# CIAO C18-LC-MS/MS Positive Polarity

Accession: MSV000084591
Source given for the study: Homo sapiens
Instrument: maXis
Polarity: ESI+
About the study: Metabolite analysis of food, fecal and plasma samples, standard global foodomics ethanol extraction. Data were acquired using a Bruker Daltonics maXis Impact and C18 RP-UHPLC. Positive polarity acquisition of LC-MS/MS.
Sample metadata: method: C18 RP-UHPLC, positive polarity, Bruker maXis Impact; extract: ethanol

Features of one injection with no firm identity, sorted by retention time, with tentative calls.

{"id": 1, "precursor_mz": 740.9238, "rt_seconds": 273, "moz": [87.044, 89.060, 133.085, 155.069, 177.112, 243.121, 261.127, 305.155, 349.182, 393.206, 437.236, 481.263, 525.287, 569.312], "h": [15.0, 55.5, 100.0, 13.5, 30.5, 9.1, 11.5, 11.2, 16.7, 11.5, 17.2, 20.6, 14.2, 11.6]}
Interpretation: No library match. No confident formula. Fragments with one fitting formula: 89.060 C4H9O2+, 87.044 C4H7O2+. Often a marker: 89.060 (polyethylene glycol unit); isomers are possible.

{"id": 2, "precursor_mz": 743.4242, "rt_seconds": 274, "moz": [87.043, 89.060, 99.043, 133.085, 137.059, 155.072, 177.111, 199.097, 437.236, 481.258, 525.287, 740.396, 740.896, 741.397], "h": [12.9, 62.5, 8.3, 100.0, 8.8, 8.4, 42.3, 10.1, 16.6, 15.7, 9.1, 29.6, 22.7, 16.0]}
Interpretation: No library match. No confident formula. Fragments with one fitting formula: 89.060 C4H9O2+, 87.043 C4H7O2+. Often a marker: 89.060 (polyethylene glycol unit); isomers are possible.

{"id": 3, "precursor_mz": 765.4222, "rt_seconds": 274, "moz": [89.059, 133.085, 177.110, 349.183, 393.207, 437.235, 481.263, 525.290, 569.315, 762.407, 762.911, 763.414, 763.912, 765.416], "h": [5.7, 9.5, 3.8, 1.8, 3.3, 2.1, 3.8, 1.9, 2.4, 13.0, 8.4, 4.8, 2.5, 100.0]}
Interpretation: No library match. No confident formula. Fragments with one fitting formula: 89.059 C4H9O2+. Often a marker: 89.059 (polyethylene glycol unit); isomers are possible.

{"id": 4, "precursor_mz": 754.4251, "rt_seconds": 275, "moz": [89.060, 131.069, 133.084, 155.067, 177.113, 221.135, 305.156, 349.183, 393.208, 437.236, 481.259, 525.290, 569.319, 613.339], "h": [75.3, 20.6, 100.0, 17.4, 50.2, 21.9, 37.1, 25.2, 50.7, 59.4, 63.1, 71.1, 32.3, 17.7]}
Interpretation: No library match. No confident formula. Fragments with one fitting formula: 89.060 C4H9O2+. Often a marker: 89.060 (polyethylene glycol unit); isomers are possible.

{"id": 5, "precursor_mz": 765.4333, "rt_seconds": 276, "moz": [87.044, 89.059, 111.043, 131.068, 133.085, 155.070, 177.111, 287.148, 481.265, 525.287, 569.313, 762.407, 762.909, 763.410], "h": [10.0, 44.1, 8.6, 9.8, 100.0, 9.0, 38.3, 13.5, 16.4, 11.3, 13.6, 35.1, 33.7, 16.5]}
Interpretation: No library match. No confident formula. Fragments with one fitting formula: 89.059 C4H9O2+, 87.044 C4H7O2+. Often a marker: 89.059 (polyethylene glycol unit); isomers are possible.

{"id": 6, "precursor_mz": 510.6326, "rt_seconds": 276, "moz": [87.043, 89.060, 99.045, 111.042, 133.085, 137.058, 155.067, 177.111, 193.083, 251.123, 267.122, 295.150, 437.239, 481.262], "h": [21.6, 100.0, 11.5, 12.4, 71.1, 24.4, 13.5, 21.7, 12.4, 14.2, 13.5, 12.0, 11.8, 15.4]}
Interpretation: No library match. No confident formula. Fragments with one fitting formula: 89.060 C4H9O2+, 87.043 C4H7O2+. Often a marker: 89.060 (polyethylene glycol unit); isomers are possible.

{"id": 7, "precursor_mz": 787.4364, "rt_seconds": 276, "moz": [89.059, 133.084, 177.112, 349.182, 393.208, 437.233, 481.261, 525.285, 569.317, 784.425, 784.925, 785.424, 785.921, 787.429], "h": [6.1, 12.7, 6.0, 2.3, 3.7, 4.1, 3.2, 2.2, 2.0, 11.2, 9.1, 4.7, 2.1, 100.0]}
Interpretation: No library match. No confident formula. Fragments with one fitting formula: 89.059 C4H9O2+. Often a marker: 89.059 (polyethylene glycol unit); isomers are possible.

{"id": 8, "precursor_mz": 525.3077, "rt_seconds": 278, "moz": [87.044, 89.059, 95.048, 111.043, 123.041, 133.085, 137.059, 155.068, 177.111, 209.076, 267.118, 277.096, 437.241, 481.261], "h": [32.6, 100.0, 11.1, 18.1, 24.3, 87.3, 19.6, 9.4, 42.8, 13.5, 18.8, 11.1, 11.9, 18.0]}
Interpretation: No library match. No confident formula. Fragments with one fitting formula: 89.059 C4H9O2+, 87.044 C4H7O2+. Often a marker: 89.059 (polyethylene glycol unit); isomers are possible.

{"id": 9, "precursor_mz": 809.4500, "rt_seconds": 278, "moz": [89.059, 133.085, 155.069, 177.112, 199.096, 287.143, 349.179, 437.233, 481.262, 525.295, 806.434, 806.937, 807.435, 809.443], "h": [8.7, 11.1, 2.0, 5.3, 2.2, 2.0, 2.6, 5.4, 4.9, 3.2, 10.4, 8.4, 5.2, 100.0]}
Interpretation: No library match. No confident formula. Fragments with one fitting formula: 89.059 C4H9O2+. Often a marker: 89.059 (polyethylene glycol unit); isomers are possible.

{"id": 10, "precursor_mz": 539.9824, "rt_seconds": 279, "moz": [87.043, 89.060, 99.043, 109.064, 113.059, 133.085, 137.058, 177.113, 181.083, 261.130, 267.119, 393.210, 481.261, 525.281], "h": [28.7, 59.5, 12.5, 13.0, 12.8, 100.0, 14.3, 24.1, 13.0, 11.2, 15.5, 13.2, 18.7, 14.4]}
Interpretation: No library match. No confident formula. Fragments with one fitting formula: 89.060 C4H9O2+, 87.043 C4H7O2+. Often a marker: 89.060 (polyethylene glycol unit); isomers are possible.

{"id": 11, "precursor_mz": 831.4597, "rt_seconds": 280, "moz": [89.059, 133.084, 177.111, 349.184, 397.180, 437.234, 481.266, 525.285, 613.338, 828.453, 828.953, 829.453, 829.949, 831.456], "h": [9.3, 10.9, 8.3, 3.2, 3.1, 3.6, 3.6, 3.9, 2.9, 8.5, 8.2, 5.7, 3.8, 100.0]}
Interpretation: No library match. No confident formula. Fragments with one fitting formula: 89.059 C4H9O2+. Often a marker: 89.059 (polyethylene glycol unit); isomers are possible.

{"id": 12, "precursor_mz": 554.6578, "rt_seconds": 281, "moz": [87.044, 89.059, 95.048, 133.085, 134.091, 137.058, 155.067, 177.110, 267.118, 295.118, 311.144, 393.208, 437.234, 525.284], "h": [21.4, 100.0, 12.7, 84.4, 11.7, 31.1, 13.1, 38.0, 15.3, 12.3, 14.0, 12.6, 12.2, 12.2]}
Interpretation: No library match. No confident formula. Fragments with one fitting formula: 89.059 C4H9O2+, 87.044 C4H7O2+. Often a marker: 89.059 (polyethylene glycol unit); isomers are possible.

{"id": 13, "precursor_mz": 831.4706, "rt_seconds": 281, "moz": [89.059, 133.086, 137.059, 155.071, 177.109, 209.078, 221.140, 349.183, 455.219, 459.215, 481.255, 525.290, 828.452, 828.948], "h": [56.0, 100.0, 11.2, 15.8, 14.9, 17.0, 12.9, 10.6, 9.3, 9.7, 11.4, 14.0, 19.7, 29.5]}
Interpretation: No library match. No confident formula. Fragments with one fitting formula: 89.059 C4H9O2+. Often a marker: 89.059 (polyethylene glycol unit); isomers are possible.

{"id": 14, "precursor_mz": 569.3334, "rt_seconds": 282, "moz": [87.043, 89.059, 113.060, 133.085, 137.059, 155.068, 177.113, 179.068, 181.083, 197.076, 267.118, 323.146, 349.183, 481.263], "h": [15.4, 100.0, 14.8, 83.6, 12.6, 15.2, 22.1, 14.0, 12.0, 11.4, 15.8, 17.8, 12.5, 13.9], "ion": ["C4H7O2+", "C4H9O2+", "", "C6H13O3+", "", "C8H11O3+", "", "C10H11O3+", "", "", "", "C17H23O6+", "C16H29O8+", ""]}
Interpretation: Best ion formula, uncertain: C30H49O10+. A better scan would help confirm this. Confidence 0.78.

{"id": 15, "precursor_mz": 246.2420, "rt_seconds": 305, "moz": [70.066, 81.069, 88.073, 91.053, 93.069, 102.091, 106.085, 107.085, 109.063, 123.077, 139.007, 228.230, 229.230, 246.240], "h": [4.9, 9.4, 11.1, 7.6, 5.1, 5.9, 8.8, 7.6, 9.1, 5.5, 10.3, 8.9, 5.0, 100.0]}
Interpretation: Best ion formula, uncertain: C14H32NO2+.

{"id": 16, "precursor_mz": 512.3342, "rt_seconds": 335, "moz": [86.098, 104.107, 123.041, 123.078, 179.066, 184.072, 185.077, 197.077, 209.077, 221.112, 223.094, 237.110, 251.125, 512.336], "h": [6.8, 14.1, 14.4, 9.8, 6.5, 100.0, 6.3, 10.1, 11.4, 6.5, 7.8, 7.6, 8.1, 16.1], "ion": ["", "C5H14NO+", "", "", "", "C5H15NO4P+", "", "", "", "", "C12H15O4+", "", "C14H19O4+", "C24H51NO8P+ (precursor)"]}
Interpretation: C24H51NO8P+; most likely C24H50NO8P as [M+H]+. No structure assigned. A better scan would help confirm this. Confidence 0.74.

{"id": 17, "precursor_mz": 411.2748, "rt_seconds": 350, "moz": [100.110, 105.069, 106.074, 111.079, 117.139, 123.040, 123.080, 143.118, 160.143, 163.072, 186.123, 209.078, 223.094, 290.187], "h": [8.4, 74.5, 10.1, 8.0, 11.7, 10.2, 14.5, 100.0, 12.7, 8.0, 40.7, 18.5, 13.1, 27.7], "ion": ["", "C8H9+ (*C(C)c1ccccc1)", "", "C7H11O+", "C6H17N2+", "", "", "C7H15N2O+", "C7H18N3O+", "", "C8H16N3O2+", "", "", ""]}
Interpretation: [M+H]+ of C24H34N4O2, probably CC(NC(=O)NCCCCCCNC(=O)NC(C)c1ccccc1)c1ccccc1. Class: Benzene and substituted derivatives. Confidence 0.75.
Possible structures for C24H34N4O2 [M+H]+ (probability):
CC(NC(=O)NCCCCCCNC(=O)NC(C)c1ccccc1)c1ccccc1: 75%
other: 25%

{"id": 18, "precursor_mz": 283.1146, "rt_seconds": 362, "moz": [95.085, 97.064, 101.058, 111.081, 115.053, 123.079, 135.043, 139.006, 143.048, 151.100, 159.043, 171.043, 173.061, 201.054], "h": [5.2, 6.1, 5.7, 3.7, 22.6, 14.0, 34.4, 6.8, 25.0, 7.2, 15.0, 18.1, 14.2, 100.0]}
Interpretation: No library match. Ranked ion formulas (unconfirmed): C14H19O6+ 0.15. Fragments with one fitting formula: 95.085 C7H11+.

{"id": 19, "precursor_mz": 437.1954, "rt_seconds": 378, "moz": [95.085, 115.075, 121.100, 123.042, 123.080, 179.066, 193.086, 209.077, 237.112, 251.125, 265.102, 267.119, 277.142, 437.194], "h": [6.4, 6.4, 11.1, 8.1, 8.5, 8.7, 6.5, 7.0, 6.9, 9.1, 6.1, 8.4, 6.7, 100.0], "ion": ["C7H11+", "C6H11O2+", "C9H13+", "", "", "C8H12NaO3+", "", "", "", "", "C12H18NaO5+", "", "C16H21O4+", "C24H30NaO6+ (precursor)"]}
Interpretation: Best ion formula, uncertain: C24H30NaO6+. A better scan would help confirm this. Confidence 0.72.

{"id": 20, "precursor_mz": 302.3038, "rt_seconds": 389, "moz": [70.063, 88.075, 95.085, 97.065, 106.086, 121.099, 123.080, 137.095, 139.005, 169.082, 258.275, 284.294, 285.296, 302.303], "h": [2.3, 4.6, 2.2, 3.0, 9.2, 2.9, 2.8, 5.1, 4.0, 2.4, 2.2, 12.8, 6.3, 100.0], "ion": ["", "C4H10NO+", "C7H11+", "C6H9O+", "C4H12NO2+", "C9H13+", "", "", "", "", "", "C18H38NO+ loss of H2O", "", "C18H40NO2+ (precursor)"]}
Interpretation: C18H40NO2+; most likely C18H39NO2 as [M+H]+. No structure assigned. Confidence 0.81.
Possible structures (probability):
stearic acid, CCCCCCCCCCCCCCCCCC(=O)O as [M+NH4]+: 12%
2,2'-(Tetradecylimino)diethanol, CCCCCCCCCCCCCCN(CCO)CCO as [M+H]+: 6%
other: 82%

{"id": 21, "precursor_mz": 270.3144, "rt_seconds": 404, "moz": [85.097, 102.126, 119.085, 121.100, 123.079, 137.059, 137.096, 181.085, 184.204, 186.220, 187.224, 195.102, 211.091, 270.315], "h": [0.9, 3.5, 1.5, 1.1, 3.1, 1.7, 1.8, 1.3, 1.7, 28.3, 4.3, 1.0, 1.1, 100.0], "ion": ["", "C6H16N+", "", "", "", "", "", "", "C12H26N+ loss of C6H14", "C12H28N+ loss of C6H12", "", "", "", "C18H40N+ (precursor)"]}
Interpretation: Composition C18H40N+; not identified further. A better scan would help confirm this. Confidence 0.97.

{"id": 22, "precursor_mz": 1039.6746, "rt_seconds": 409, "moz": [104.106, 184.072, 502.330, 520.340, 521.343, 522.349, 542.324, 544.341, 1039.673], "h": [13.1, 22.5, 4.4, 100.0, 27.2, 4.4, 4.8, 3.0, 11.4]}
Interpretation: Best ion formula, uncertain: C52H101N2O14P2+. Some main peaks are unassigned, so the spectrum may be mixed.

{"id": 23, "precursor_mz": 568.3382, "rt_seconds": 409, "moz": [86.096, 104.106, 123.041, 123.079, 124.998, 146.980, 166.063, 184.072, 185.075, 507.248, 508.251, 550.328, 566.314, 568.340], "h": [4.3, 26.2, 2.3, 2.6, 7.0, 3.3, 2.6, 100.0, 7.6, 20.0, 5.2, 4.1, 2.4, 17.1], "ion": ["C5H12N+", "C5H14NO+", "", "", "C2H6O4P+", "", "", "C5H15NO4P+", "", "", "", "C30H49NO6P+ loss of H2O", "", "C30H51NO7P+ (precursor)"]}
Interpretation: Likely the lipid LPC 22:6 (C30H50NO7P, [M+H]+). Confidence 0.80.

{"id": 24, "precursor_mz": 991.6718, "rt_seconds": 416, "moz": [123.041, 137.056, 153.026, 181.082, 184.072, 193.081, 197.077, 237.111, 253.106, 283.112, 496.339, 497.343, 518.326, 991.681], "h": [8.6, 7.5, 8.4, 9.3, 100.0, 7.7, 6.6, 7.1, 9.0, 7.2, 59.2, 10.3, 12.4, 8.1], "ion": ["", "", "", "", "C5H15NO4P+", "C6H13N2O5+", "", "", "C13H17O5+", "", "", "", "", ""]}
Interpretation: Composition C48H101N2O14P2+; not identified further. A better scan would help confirm this. Confidence 0.93.

{"id": 25, "precursor_mz": 520.3390, "rt_seconds": 417, "moz": [86.096, 104.107, 123.041, 123.081, 125.000, 146.981, 184.072, 185.078, 197.080, 313.273, 314.276, 459.246, 502.332, 520.341], "h": [8.1, 17.1, 6.8, 6.0, 6.0, 10.1, 100.0, 9.4, 3.7, 14.6, 3.5, 8.4, 6.0, 14.0], "ion": ["C5H12N+", "C5H14NO+", "", "", "C2H6O4P+", "", "C5H15NO4P+", "", "", "C19H37O3+", "", "", "", "C26H51NO7P+ (precursor)"]}
Interpretation: Tentatively the lipid LPC 18:2 (C26H50NO7P, [M+H]+). Confidence 0.52.

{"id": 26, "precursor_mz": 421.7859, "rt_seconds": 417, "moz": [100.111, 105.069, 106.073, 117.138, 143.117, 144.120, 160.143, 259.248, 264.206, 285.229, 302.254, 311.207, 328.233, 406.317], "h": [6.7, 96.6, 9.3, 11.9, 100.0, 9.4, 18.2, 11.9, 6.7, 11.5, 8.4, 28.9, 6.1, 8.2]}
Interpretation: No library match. No confident formula. Fragments with one fitting formula: 160.143 C7H18N3O+, 117.138 C6H17N2+, 105.069 C8H9+, 100.111 C6H14N+.

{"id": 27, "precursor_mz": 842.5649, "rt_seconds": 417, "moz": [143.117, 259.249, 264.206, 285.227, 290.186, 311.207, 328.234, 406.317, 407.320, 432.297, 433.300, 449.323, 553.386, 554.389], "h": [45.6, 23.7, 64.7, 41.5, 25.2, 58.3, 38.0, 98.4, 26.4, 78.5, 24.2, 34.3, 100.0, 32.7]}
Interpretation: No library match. No confident formula.

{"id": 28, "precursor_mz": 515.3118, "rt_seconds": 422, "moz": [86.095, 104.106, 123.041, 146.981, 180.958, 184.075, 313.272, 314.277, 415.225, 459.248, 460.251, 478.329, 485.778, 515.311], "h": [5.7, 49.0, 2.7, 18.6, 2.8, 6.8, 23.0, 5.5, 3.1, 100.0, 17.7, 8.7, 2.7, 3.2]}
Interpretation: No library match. No confident formula. Mass differences fit C4H8 to 459.248. Fragments with one fitting formula: 104.106 C5H14NO+, 86.095 C5H12N+. Often a marker: 104.106 (choline); isomers are possible.

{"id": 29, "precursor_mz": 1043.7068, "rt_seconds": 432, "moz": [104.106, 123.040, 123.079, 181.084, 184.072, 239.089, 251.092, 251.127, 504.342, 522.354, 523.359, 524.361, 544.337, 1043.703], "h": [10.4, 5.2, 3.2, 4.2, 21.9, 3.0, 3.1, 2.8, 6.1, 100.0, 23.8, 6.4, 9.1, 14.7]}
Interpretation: Composition C52H105N2O14P2+; not identified further. Some main peaks are unassigned, so the spectrum may be mixed.
